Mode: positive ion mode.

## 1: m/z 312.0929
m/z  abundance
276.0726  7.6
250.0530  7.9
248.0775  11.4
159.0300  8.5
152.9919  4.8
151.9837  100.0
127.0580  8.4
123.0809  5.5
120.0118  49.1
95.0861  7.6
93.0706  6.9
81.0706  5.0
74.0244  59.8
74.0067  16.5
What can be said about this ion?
Mass differences fit CH2O2 + H2O to 248.0775. Formula candidates: C11H22NO5S2+ (score 0.64, explains 93%). Top candidate: [M+H]+ of C11H21NO5S2. Under C11H22NO5S2+: assigned ions: 276.0726 C11H18NO3S2+, 248.0775 C10H18NO2S2+, 151.9837 C3H6NO2S2+, 127.0580 C7H11S+, 123.0809 C8H11O+, 120.0118 C3H6NO2S+, 95.0861 C7H11+, 93.0706 C7H9+, 81.0706 C6H9+, 74.0244 C2H4NO2+, 74.0067 C2H4NS+. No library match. RT 623 s.

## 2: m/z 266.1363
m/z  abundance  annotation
266.1396  12.5  precursor
248.1260  29.0  C12H19NNaO3+ loss of H2O
191.0342  6.8
178.0503  6.9
162.0189  31.7
123.0809  9.9  C8H11O+
121.1016  6.5  C9H13+
121.0652  7.7  C8H9O+
118.0867  41.3  C5H12NO2+
107.0497  28.8  C7H7O+
101.0602  7.1  C5H9O2+
100.0762  100.0  C5H10NO+
87.0447  7.3  C4H7O2+
85.0291  8.6  C4H5O2+
Identity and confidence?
Tentative composition C12H21NNaO4+. Another ion of the same compound would help confirm this. RT 623 s.

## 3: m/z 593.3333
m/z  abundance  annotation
593.3345  5.8  precursor
469.2576  5.5  C28H37O6+
468.2503  16.6  C26H34N3O5+
345.1754  5.5
344.1729  100.0  C19H24N2O4+•
343.1656  37.5  C19H23N2O4+
Identity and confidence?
Likely formula C33H44N4O6 ([M+H]+, ion C33H45N4O6+). Likely class: Tetrapyrroles and derivatives. RT 624 s.
Ranked candidates for C33H44N4O6 [M+H]+: 0.16 CCC1=C(C)C(Cc2[nH]c(C=C3N=C(CC4NC(=O)C(C)C4CC)C(C)=C3CCC(=O)O)c(CCC(=O)O)c2C)NC1=O (in silico) | 0.84 something else

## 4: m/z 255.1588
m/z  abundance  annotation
238.1078  91.5
219.1382  100.0  C14H19O2+ loss of 2 H2O
209.1119  88.7
173.1330  54.5  C13H17+ loss of CH6O4
163.1121  56.8  C11H15O+ loss of C3H8O3
159.1171  85.0  C12H15+ loss of C2H8O4
153.0912  66.8  C9H13O2+
151.1119  52.9  C10H15O+
147.0807  64.3
119.0859  59.6  C9H11+
107.0860  65.1  C8H11+
95.0861  57.8  C7H11+
93.0705  66.7  C7H9+
81.0706  92.4  C6H9+
What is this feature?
Likely formula C14H22O4 ([M+H]+, ion C14H23O4+). RT 624 s.

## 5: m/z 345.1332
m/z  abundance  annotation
315.0867  8.4  C17H15O6+ loss of C2H6
291.1959  17.2
291.1022  12.8  C19H15O3+ loss of 3 H2O
273.1852  11.1
273.0913  8.1  C19H13O2+ loss of H8O4
263.1071  19.2  C18H15O2+ loss of CH6O4
255.0655  29.3  C15H11O4+ loss of C4H10O2
225.0913  35.5  C15H13O2+
211.0758  100.0  C14H11O2+
115.0758  9.6  C6H11O2+
99.0810  14.7  C6H11O+
97.0654  8.7  C6H9O+
81.0706  13.2  C6H9+
60.0453  11.8
Which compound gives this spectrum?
Tentative composition C19H21O6+. RT 624 s.

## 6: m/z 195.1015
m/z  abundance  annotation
195.1015  34.9  precursor
177.1279  25.2
177.0905  39.2
177.0551  100.0
149.0965  72.6  C10H13O+ loss of CH2O2
145.0287  33.6
135.1172  34.6
135.0808  42.4  C9H11O+ loss of C2H4O2
134.1049  19.9
131.0860  24.6  C10H11+ loss of CH2O2 + H2O
121.1016  28.8  C9H13+ loss of C2H2O3
111.0446  20.0  C6H7O2+ loss of C5H8O
107.0861  38.1  C8H11+ loss of C3H4O3
93.0706  35.2  C7H9+
Best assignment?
The ion is C11H15O3+. RT 625 s.

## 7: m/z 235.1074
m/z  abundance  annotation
235.1078  100.0  precursor
218.1004  2.1
217.0974  85.9  C12H13N2O2+ loss of H2O
199.1122  5.6
191.0817  51.8  C10H11N2O2+ loss of C2H4O
189.1027  13.0  C11H13N2O+ loss of CH2O2
161.1076  2.1
147.0919  7.4  C9H11N2+ loss of C3H4O3
145.1013  1.9
What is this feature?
[M+H]+ of C12H14N2O3; best candidate, uncertain: 4-(2-hydroxyethyl)-6,7-dimethyl-1H-quinoxaline-2,3-dione, Cc1cc2[nH]c(=O)c(=O)n(CCO)c2cc1C. RT 625 s.
Ranked candidates for C12H14N2O3 [M+H]+: 0.55 4-(2-hydroxyethyl)-6,7-dimethyl-1H-quinoxaline-2,3-dione, Cc1cc2[nH]c(=O)c(=O)n(CCO)c2cc1C | 0.45 something else

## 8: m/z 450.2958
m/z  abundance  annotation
450.2961  100.0  precursor
432.3073  3.1
406.3075  6.1  C23H40N3O3+ loss of CO2
405.2821  1.8
404.2915  33.2  C23H38N3O3+ loss of CH2O2
156.0771  29.0  C6H10N3O2+
136.0620  2.2
124.0396  1.8  C6H6NO2+
112.0874  5.2  C5H10N3+
110.0718  27.9  C5H8N3+
95.0610  4.1  C5H7N2+
84.0816  1.8  C5H10N+
83.0611  2.0  C4H7N2+
70.0659  1.9  C4H8N+
Best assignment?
Likely formula C24H39N3O5 ([M+H]+, ion C24H40N3O5+). Likely class: Carboxylic acids and derivatives. RT 626 s.

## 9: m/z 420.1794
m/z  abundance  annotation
296.1449  3.8
295.1443  100.0
294.1362  3.2
255.1166  5.2  C12H19N2O2S+
180.1023  4.8  C10H14NO2+
162.0553  9.3  C9H8NO2+
148.0607  9.0  C5H10NO4+
130.0502  5.0  C5H8NO3+
126.0917  7.5  C7H12NO+
104.0534  3.0
102.0555  3.0
86.0971  56.3  C5H12N+
84.0451  3.3
83.0863  4.1  C6H11+
Annotation?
Likely formula C17H29N3O7S ([M+H]+, ion C17H30N3O7S+). This scan alone may not settle the call. RT 627 s.
Ranked candidates for C17H29N3O7S [M+H]+: 0.35 CSCCC(NC=O)C(=O)NC(CC(C)C)C(=O)NC(CCC(=O)O)C(=O)O | 0.65 something else

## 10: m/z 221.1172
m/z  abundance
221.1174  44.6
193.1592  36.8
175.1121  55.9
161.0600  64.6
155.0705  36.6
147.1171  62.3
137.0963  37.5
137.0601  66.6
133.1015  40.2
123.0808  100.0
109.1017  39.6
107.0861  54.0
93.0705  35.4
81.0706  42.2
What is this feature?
Mass differences fit CH2O2 to 175.1121, C2H2O3 to 147.1171. Low-mass fragments fit 147.1171 C11H15+, 133.1015 C10H13+, 109.1017 C8H13+, 107.0861 C8H11+, 93.0705 C7H9+, 81.0706 C6H9+. No confident formula. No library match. RT 627 s.

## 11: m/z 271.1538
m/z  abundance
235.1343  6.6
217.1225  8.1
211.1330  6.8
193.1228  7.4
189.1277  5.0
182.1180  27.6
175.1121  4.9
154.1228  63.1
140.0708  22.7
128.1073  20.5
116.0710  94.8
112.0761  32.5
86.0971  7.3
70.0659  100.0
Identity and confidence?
Low-mass fragments fit 86.0971 C5H12N+, 70.0659 C4H8N+. Often a marker: 70.0659 (proline immonium); isomers are possible. No confident formula. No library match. RT 627 s.

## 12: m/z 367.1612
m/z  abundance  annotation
350.1348  85.7  C16H20N3O6+ loss of NH3
307.1291  100.0  C15H19N2O5+ loss of CH4N2O
289.1187  6.0  C15H17N2O4+ loss of CH6N2O2
278.1028  6.9  C14H16NO5+ loss of C2H7N3O
263.1394  9.7  C14H19N2O3+
232.0970  7.2  C13H14NO3+
216.0770  17.7  C11H10N3O2+
191.0818  28.1  C10H11N2O2+
186.0916  4.5  C12H12NO+
166.0864  8.9  C9H12NO2+
156.0657  18.5  C7H10NO3+
147.0916  4.5  C9H11N2+
144.0810  8.1  C10H10N+
120.0811  15.3  C8H10N+
Which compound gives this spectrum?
Likely formula C16H19N3O6 ([M+NH4]+, ion C16H23N4O6+). RT 629 s.

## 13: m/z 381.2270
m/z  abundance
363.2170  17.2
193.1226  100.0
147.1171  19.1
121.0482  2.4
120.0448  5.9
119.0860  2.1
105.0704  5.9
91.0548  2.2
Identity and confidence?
Mass differences fit H2O to 363.2170. Low-mass fragments fit 147.1171 C11H15+, 105.0704 C8H9+. No confident formula. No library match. RT 630 s.

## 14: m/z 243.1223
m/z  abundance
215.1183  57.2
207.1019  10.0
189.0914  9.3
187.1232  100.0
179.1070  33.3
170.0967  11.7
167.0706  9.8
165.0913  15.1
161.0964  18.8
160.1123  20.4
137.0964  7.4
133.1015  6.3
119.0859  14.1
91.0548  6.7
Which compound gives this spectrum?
Likely formula C12H18O5 ([M+H]+, ion C12H19O5+). Some main peaks are unassigned, so the spectrum may be mixed. RT 630 s.

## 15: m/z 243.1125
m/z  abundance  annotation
243.1136  12.8  precursor
215.1183  83.5  C13H15N2O+ loss of CO
207.1019  13.0
189.0914  10.8  C12H13O2+ loss of C2H2N2
187.1233  100.0  C12H15N2+ loss of C2O2
179.1070  39.7
170.0966  8.5  C12H12N+ loss of C2H3NO2
167.0706  8.5
165.0913  15.3  C10H13O2+ loss of C4H2N2
161.0964  16.3  C11H13O+ loss of C3H2N2O
160.1123  15.7  C11H14N+ loss of C3HNO2
137.0964  6.7
133.1015  5.5  C10H13+
119.0859  11.4  C9H11+
What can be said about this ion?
Tentative composition C14H15N2O2+. Another ion of the same compound would help confirm this. RT 630 s.

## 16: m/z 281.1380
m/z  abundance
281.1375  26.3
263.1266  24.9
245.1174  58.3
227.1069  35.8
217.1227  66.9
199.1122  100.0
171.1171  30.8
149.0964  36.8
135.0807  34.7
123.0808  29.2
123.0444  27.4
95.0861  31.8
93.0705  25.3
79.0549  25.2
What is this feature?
Mass differences fit 2 H2O to 245.1174, 3 H2O to 227.1069, CH2O2 + H2O to 217.1227, C5H8O4 to 149.0964. Low-mass fragments fit 171.1171 C13H15+, 95.0861 C7H11+, 93.0705 C7H9+, 79.0549 C6H7+. No confident formula. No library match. RT 631 s.

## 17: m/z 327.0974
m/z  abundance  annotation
188.0708  100.0  C11H10NO2+
170.0602  3.2
146.0602  66.5  C9H8NO+
144.0810  10.1  C10H10N+
137.0460  4.3  C4H9O5+
118.0655  4.0
98.9847  2.5
89.0603  2.2
What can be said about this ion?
Tentative composition C12H20N2NaO5S+. Another ion of the same compound would help confirm this. RT 631 s.

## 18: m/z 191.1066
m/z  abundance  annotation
191.1069  40.1  precursor
174.0552  15.0
173.1327  11.2
173.0964  5.7  C12H13O+ loss of H2O
163.1119  6.4  C11H15O+ loss of CO
149.0963  7.8  C10H13O+ loss of C2H2O
147.1170  6.5  C11H15+ loss of CO2
146.0602  100.0
145.1014  34.5  C11H13+ loss of CH2O2
133.1014  19.2  C10H13+ loss of C2H2O2
131.0857  90.7  C10H11+ loss of C2H4O2
119.0859  7.1  C9H11+ loss of C3H4O2
107.0859  8.5  C8H11+ loss of C4H4O2
105.0703  6.7  C8H9+ loss of C4H6O2
Which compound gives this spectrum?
The ion is C12H15O2+. RT 631 s.

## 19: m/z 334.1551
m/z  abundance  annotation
217.0976  8.7  C12H13N2O2+
205.0976  5.7  C11H13N2O2+
188.0709  17.9  C11H10NO2+ from *C(Cc1c[nH]c2ccccc12)C(=O)O
168.0741  2.1
167.0705  5.4
146.0603  2.1
144.0810  22.4  C10H10N+
131.0689  2.1
130.0653  100.0  C9H8N+ indolylmethyl (quinolinium)
122.0684  35.3
121.0651  78.0  C8H9O+
116.0709  2.9
What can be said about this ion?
[M+H]+ of C20H19N3O2, probably O=C(O)C(Cc1c[nH]c2ccccc12)NCc1c[nH]c2ccccc12. RT 631 s.
Ranked candidates for C20H19N3O2 [M+H]+: 0.76 O=C(O)C(Cc1c[nH]c2ccccc12)NCc1c[nH]c2ccccc12 | 0.24 something else

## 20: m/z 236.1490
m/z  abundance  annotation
201.1125  7.2  C10H17O4+ loss of H2O + NH3
190.0865  2.6
173.1175  71.5  C9H17O3+ loss of CH5NO2
172.0972  4.5  C8H14NO3+ loss of C2H8O2
165.0913  5.7  C10H13O2+ loss of H9NO3
156.1104  2.6
155.1068  100.0  C9H15O2+ loss of CH7NO3
137.0963  6.3  C9H13O+ loss of CH9NO4
127.1120  24.9  C8H15O+
119.0859  3.1
109.1016  72.9  C8H13+
95.0861  3.7
83.0862  3.2
67.0551  5.6  C5H7+
What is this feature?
[M+NH4]+ of C10H18O5; best candidate, uncertain: 2-Hydroxydecanedioic acid, O=C(O)CCCCCCCC(O)C(=O)O. RT 632 s.
Ranked candidates for C10H18O5 [M+NH4]+: 0.53 2-Hydroxydecanedioic acid, O=C(O)CCCCCCCC(O)C(=O)O | 0.47 something else

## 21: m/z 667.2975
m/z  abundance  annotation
478.1981  15.5  C26H28N3O6+
452.2190  31.4  C25H30N3O5+
371.1604  10.8  C20H23N2O5+
369.1448  15.9  C20H21N2O5+
339.1340  18.9  C19H19N2O4+
338.1262  32.0  C16H20NO7+
337.1187  100.0  C19H17N2O4+
313.1186  7.1  C17H17N2O4+
312.1473  9.2
311.1395  33.6  C18H19N2O3+
297.1238  6.5  C17H17N2O3+
166.0865  15.2  C9H12NO2+
164.0707  9.5  C9H10NO2+
140.0709  11.2  C7H10NO2+
What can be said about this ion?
Tentative composition C34H43N4O10+. RT 633 s.

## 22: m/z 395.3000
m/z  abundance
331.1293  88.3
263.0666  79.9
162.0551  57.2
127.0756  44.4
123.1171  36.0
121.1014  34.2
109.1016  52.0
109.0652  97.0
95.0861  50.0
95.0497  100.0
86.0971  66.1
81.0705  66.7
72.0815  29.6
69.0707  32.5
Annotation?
Low-mass fragments fit 123.1171 C9H15+, 121.1014 C9H13+, 109.1016 C8H13+, 95.0861 C7H11+, 95.0497 C6H7O+, 86.0971 C5H12N+, 81.0705 C6H9+, 72.0815 C4H10N+, 69.0707 C5H9+. Often a marker: 86.0971 (leucine or isoleucine immonium); isomers are possible. No confident formula. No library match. RT 633 s.

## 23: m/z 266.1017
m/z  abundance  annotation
248.0921  6.7  C13H14NO4+ loss of H2O
230.0816  4.4  C13H12NO3+ loss of 2 H2O
220.1320  5.6
220.0974  9.2  C12H14NO3+ loss of CH2O2
202.0867  37.9  C12H12NO2+ loss of CH2O2 + H2O
166.0864  22.9  C9H12NO2+
149.0599  4.5  C9H9O2+
131.0494  4.4  C9H7O+
123.0808  32.5  C8H11O+
121.1015  17.0  C9H13+
120.0811  100.0  C8H10N+
101.0602  22.4  C5H9O2+
101.0238  16.5  C4H5O3+
59.0501  6.1  C3H7O+
Annotation?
[M+H]+ of C13H15NO5; best candidate, uncertain: N-succinyl-phenylalanine, O=C(O)CCC(=O)NC(Cc1ccccc1)C(=O)O. Likely class: Carboxylic acids and derivatives. RT 634 s.
Ranked candidates for C13H15NO5 [M+H]+: 0.60 N-succinyl-phenylalanine, O=C(O)CCC(=O)NC(Cc1ccccc1)C(=O)O | 0.40 something else

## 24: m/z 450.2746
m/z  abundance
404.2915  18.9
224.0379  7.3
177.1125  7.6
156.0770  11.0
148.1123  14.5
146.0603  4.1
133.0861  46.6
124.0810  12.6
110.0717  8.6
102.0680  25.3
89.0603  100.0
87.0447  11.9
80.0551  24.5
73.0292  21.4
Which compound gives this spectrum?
Low-mass fragments fit 156.0770 C6H10N3O2+, 148.1123 C10H14N+, 89.0603 C4H9O2+, 87.0447 C4H7O2+, 73.0292 C3H5O2+. Often a marker: 89.0603 (polyethylene glycol unit); isomers are possible. No confident formula. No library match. RT 635 s.

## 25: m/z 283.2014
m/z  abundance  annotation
283.2020  21.8  precursor
247.1331  17.9
237.1965  55.2  C14H25N2O+ loss of CH2O2
219.1862  32.6  C14H23N2+ loss of CH2O2 + H2O
201.1278  15.1  C14H17O+ loss of CH10N2O2
199.1123  24.6
159.1172  16.6  C12H15+
149.0964  24.1  C10H13O+
130.0866  28.4  C6H12NO2+
121.1016  15.2  C9H13+
119.0859  19.1  C9H11+
89.0604  18.3
84.0815  100.0  C5H10N+
82.0658  88.7  C5H8N+
What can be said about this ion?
Tentative composition C15H27N2O3+. This scan alone may not settle the call. RT 636 s.

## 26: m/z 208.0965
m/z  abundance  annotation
191.1066  6.1
167.0702  2.6
166.0862  39.3  C9H12NO2+ loss of C2H2O
163.1118  4.4
162.0913  18.3  C10H12NO+ loss of CH2O2
149.0962  11.1  C10H13O+ loss of CHNO2
145.1013  5.5
131.0856  16.4  C10H11+ loss of CH3NO3
121.1011  2.9
121.0650  52.3  C8H9O+ loss of C3H5NO2
120.0811  100.0  C8H10N+ loss of C3H4O3
107.0859  3.8
93.0704  2.7
71.0499  2.5
Identity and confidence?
Tentative composition C11H14NO3+. This scan alone may not settle the call. RT 636 s.
Ranked candidates for C11H13NO3 [M+H]+: 0.20 N-acetylphenylalanine, CC(=O)NC(Cc1ccccc1)C(=O)O | 0.06 N-[(4-methoxyphenyl)methyl]-2-oxopropanamide, COc1ccc(CNC(=O)C(C)=O)cc1 | 0.74 something else

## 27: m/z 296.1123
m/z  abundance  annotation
233.0928  5.8
214.0865  9.7  C13H12NO2+ loss of CH6O4
205.0978  14.9
186.0914  6.3  C12H12NO+
185.0601  100.0  C12H9O2+
180.0296  26.0  C8H6NO4+
179.1184  14.9
175.0758  8.3  C11H11O2+
157.0651  79.3  C11H9O+
152.0345  27.9  C7H6NO3+
131.0859  15.5  C10H11+
129.0702  16.9  C10H9+
117.0703  8.9  C9H9+
72.0816  8.0  C4H10N+
What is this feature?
Likely formula C14H17NO6 ([M+H]+, ion C14H18NO6+). This scan alone may not settle the call. RT 636 s.

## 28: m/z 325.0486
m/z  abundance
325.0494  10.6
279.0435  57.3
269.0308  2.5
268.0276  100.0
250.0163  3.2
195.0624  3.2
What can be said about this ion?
Mass differences fit CH2O2 to 279.0435. Formula candidates: C13H13N2O6S+ (score 0.88, explains 77%). Top candidate: [M+H]+ of C13H12N2O6S. Under C13H13N2O6S+: main product ions: 279.0435 C12H11N2O4S+, 268.0276 C11H10NO5S+. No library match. RT 637 s.

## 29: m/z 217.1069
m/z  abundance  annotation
217.1067  71.9  precursor
199.1122  24.7
199.0963  12.5  C10H15O4+ loss of H2O
173.0811  100.0  C8H13O4+ loss of C2H4O
155.0705  76.1  C8H11O3+ loss of C2H6O2
139.1119  18.3  C9H15O+ loss of CH2O4
129.0550  11.8  C6H9O3+ loss of C4H8O2
121.1015  13.2  C9H13+ loss of CH4O5
119.0859  22.4  C9H11+ loss of CH6O5
111.1172  27.2  C8H15+
111.0445  61.7  C6H7O2+
95.0861  15.0  C7H11+
89.0603  18.6  C4H9O2+
69.0707  22.7  C5H9+
Best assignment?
Tentative composition C10H17O5+. Likely class: Carboxylic acids and derivatives. RT 638 s.
Ranked candidates: 0.13 Lactone G (AA-DEG), O=C1CCCCC(=O)OCCOCCO1 as [M+H]+ | 0.03 bis(2-hydroxyethyl) hexanedioate, O=C(CCCCC(=O)OCCO)OCCO as [M+H-H2O]+ | 0.84 something else

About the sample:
Organism or sample type: Mus musculus
Mass spectrometer: Q-Exactive
Study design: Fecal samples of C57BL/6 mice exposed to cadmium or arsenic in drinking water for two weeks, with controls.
This injection: medium: drinking water; time: 2 weeks exposure; material: feces; method: nanoLC Q-Exactive positive DDA; strain: C57BL/6
Dataset: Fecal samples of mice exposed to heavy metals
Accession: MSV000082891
